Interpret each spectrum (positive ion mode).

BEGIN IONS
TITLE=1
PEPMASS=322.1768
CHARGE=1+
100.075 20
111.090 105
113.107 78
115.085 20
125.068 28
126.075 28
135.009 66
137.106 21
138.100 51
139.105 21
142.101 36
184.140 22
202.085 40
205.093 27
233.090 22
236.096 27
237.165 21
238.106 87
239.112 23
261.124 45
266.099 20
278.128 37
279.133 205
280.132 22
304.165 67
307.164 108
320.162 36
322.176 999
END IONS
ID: Mass differences fit H2O to 304.165. By mass alone: 137.106 C8H13N2+, 111.090 C6H11N2+, 100.075 C5H10NO+. No formula scored well. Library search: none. Observed at 392 s. Collision energy 23.

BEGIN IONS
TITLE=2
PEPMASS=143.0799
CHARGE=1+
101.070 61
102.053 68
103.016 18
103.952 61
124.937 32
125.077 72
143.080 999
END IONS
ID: Mass differences fit C2H2O to 101.070. By mass alone: 101.070 C4H9N2O+. No formula scored well. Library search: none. Observed at 399 s. Collision energy 9.

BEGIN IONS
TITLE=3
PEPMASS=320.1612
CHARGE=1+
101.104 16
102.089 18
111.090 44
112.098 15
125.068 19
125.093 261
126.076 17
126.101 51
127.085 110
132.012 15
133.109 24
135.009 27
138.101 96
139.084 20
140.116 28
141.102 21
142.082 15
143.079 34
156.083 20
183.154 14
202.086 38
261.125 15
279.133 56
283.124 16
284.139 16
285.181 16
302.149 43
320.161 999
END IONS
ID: Tentative composition C13H26N3O4S+. This spectrum alone may not be enough to confirm it. Observed at 400 s. Collision energy 23.
Fragment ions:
m/z 111.090 C6H11N2+
m/z 126.101 C6H12N3+
m/z 127.085 C6H11N2O+
m/z 135.009 C4H7O3S+
m/z 138.101 C7H12N3+
m/z 140.116 C7H14N3+
m/z 284.139 C13H22N3O2S+ (loss of 2 H2O)
m/z 302.149 C13H24N3O3S+ (loss of H2O)
m/z 320.161 precursor

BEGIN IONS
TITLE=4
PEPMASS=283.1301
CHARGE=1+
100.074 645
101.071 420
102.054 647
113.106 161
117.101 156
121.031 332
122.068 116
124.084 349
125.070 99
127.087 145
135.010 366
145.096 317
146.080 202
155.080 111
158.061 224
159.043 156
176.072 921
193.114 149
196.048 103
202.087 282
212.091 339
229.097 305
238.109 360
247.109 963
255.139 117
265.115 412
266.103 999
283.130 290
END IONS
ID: Likely formula C10H22N2O5S ([M+H]+, ion C10H23N2O5S+). Observed at 399 s. Collision energy 20.
Fragment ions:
m/z 100.074 C5H10NO+
m/z 101.071 C4H9N2O+
m/z 102.054 C4H8NO2+
m/z 113.106 C6H13N2+
m/z 117.101 C5H13N2O+
m/z 121.031 C4H9O2S+
m/z 125.070 C6H9N2O+
m/z 135.010 C4H7O3S+
m/z 145.096 C6H13N2O2+
m/z 146.080 C6H12NO3+
m/z 155.080 C7H11N2O2+
m/z 158.061 C7H12NOS+
m/z 176.072 C7H14NO2S+
m/z 202.087 C9H16NO2S+ (loss of CH7NO3)
m/z 229.097 C10H17N2O2S+ (loss of 3 H2O)
m/z 247.109 C10H19N2O3S+ (loss of 2 H2O)
m/z 266.103 C10H20NO5S+ (loss of NH3)
m/z 283.130 precursor

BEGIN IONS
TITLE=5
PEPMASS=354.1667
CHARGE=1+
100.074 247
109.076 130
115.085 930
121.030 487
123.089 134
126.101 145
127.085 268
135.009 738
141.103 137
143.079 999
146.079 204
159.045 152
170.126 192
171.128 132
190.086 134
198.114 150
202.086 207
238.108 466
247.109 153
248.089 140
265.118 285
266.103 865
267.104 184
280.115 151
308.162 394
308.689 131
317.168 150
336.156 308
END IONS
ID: Mass differences fit CH2O2 to 308.162. By mass alone: 143.079 C6H11N2O2+, 127.085 C6H11N2O+, 126.101 C6H12N3+, 115.085 C5H11N2O+, 100.074 C5H10NO+. Formula candidates: C13H28N3O6S+ (58% of fragment height). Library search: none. Observed at 395 s. Collision energy 26.

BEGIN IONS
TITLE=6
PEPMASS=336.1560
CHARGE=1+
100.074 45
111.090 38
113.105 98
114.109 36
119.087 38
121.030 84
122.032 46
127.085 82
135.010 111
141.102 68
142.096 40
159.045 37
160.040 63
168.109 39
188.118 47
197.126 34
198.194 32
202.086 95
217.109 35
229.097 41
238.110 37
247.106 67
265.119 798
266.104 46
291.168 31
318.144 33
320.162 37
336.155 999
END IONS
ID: By mass alone: 142.096 C6H12N3O+, 127.085 C6H11N2O+. No formula scored well. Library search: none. Observed at 395 s. Collision energy 24.

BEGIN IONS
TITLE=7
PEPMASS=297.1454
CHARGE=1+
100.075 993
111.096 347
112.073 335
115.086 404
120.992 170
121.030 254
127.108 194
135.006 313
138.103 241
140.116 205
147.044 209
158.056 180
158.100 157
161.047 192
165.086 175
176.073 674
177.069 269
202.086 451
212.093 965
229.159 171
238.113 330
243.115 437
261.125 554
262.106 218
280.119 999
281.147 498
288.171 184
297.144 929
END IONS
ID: Mass differences fit NH3 to 280.119, H2O + NH3 to 262.106. By mass alone: 100.075 C5H10NO+. Formula candidates: C11H25N2O5S+ (35% of fragment height). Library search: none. Observed at 399 s. Collision energy 21.

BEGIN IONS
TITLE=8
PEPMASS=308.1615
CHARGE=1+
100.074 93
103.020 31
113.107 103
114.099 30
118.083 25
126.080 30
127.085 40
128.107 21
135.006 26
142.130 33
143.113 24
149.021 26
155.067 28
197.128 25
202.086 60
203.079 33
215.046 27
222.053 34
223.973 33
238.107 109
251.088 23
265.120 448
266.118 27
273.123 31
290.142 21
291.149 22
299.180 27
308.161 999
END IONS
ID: By mass alone: 127.085 C6H11N2O+, 100.074 C5H10NO+. No formula scored well. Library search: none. Observed at 392 s. Collision energy 22.

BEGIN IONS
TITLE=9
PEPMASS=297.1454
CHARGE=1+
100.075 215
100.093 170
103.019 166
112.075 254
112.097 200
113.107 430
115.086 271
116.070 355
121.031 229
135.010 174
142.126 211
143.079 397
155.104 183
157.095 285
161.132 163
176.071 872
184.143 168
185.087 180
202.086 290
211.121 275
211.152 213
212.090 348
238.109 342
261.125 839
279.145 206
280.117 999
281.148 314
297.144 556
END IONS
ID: Mass differences fit NH3 to 280.117. By mass alone: 116.070 C5H10NO2+, 115.086 C5H11N2O+, 100.075 C5H10NO+. No formula scored well. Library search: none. Observed at 388 s. Collision energy 21.

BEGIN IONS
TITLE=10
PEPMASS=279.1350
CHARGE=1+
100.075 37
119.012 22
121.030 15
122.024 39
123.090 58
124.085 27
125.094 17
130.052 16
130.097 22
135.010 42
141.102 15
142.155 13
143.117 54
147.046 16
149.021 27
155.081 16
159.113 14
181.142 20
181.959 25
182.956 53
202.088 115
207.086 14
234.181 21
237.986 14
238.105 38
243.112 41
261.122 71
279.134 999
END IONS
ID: By mass alone: 143.117 C7H15N2O+, 125.094 C8H13O+, 124.085 C6H10N3+, 123.090 C7H11N2+. No formula scored well. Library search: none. Observed at 392 s. Collision energy 20.

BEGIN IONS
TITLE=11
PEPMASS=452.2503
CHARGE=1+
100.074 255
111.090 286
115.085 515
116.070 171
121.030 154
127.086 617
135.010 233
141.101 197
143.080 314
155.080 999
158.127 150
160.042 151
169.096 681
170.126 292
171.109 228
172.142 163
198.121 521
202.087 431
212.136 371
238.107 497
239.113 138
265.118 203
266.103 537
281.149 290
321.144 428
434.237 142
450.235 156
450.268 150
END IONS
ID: By mass alone: 170.126 C8H16N3O+, 169.096 C8H13N2O2+, 158.127 C7H16N3O+, 155.080 C7H11N2O2+, 143.080 C6H11N2O2+, 127.086 C6H11N2O+, 115.085 C5H11N2O+, 100.074 C5H10NO+. No formula scored well. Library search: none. Observed at 386 s. Collision energy 34.

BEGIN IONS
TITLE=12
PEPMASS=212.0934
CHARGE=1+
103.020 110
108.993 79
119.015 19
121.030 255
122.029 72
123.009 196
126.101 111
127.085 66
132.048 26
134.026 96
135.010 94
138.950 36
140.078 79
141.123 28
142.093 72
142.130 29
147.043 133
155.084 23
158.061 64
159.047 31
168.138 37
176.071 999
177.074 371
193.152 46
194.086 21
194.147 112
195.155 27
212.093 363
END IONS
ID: Mass differences fit 2 H2O to 176.071, C3H9NO2 to 121.030. No formula scored well. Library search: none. Observed at 399 s. Collision energy 14.5.

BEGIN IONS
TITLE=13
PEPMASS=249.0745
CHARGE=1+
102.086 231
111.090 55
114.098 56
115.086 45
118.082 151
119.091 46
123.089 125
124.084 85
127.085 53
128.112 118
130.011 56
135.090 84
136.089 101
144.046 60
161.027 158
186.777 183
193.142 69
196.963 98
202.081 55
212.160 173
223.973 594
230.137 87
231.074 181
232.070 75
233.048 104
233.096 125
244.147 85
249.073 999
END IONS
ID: By mass alone: 115.086 C5H11N2O+. No formula scored well. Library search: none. Observed at 392 s. Collision energy 17.

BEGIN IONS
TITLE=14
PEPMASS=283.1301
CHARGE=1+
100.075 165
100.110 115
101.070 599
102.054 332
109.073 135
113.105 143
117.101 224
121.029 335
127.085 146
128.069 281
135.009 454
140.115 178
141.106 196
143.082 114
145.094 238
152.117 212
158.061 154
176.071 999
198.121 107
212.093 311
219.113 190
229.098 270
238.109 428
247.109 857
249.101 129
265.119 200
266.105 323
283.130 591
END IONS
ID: Likely formula C10H22N2O5S ([M+H]+, ion C10H23N2O5S+). Observed at 388 s. Collision energy 20.
Fragment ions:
m/z 100.075 C5H10NO+
m/z 100.110 C6H14N+
m/z 101.070 C4H9N2O+
m/z 102.054 C4H8NO2+
m/z 117.101 C5H13N2O+
m/z 121.029 C4H9O2S+
m/z 127.085 C6H11N2O+
m/z 128.069 C6H10NO2+
m/z 135.009 C4H7O3S+
m/z 158.061 C7H12NOS+
m/z 212.093 C7H18NO4S+ (loss of C3H5NO)
m/z 219.113 C9H19N2O2S+ (loss of CH2O2 + H2O)
m/z 229.098 C10H17N2O2S+ (loss of 3 H2O)
m/z 238.109 C9H20NO4S+ (loss of CH3NO)
m/z 247.109 C10H19N2O3S+ (loss of 2 H2O)
m/z 265.119 C10H21N2O4S+ (loss of H2O)
m/z 283.130 precursor

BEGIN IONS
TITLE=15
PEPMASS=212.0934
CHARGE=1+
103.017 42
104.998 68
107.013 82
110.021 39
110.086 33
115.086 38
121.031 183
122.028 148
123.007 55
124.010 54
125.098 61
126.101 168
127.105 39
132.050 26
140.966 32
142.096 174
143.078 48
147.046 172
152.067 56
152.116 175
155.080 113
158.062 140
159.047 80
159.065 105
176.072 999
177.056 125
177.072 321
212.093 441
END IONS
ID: Mass differences fit H2O + NH3 to 177.056, 2 H2O to 176.072, 3 H2O to 158.062, C3H9NO2 to 121.031. By mass alone: 159.065 C8H7N4+, 126.101 C6H12N3+. No formula scored well. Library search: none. Observed at 388 s. Collision energy 14.5.

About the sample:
Source: Homo sapiens
Mass spectrometer: Agilent 6550 QTOF
Run details: material: follicular fluid; method: HILIC positive mode; fertility status: Control; sample source: Follicular fluid
Study: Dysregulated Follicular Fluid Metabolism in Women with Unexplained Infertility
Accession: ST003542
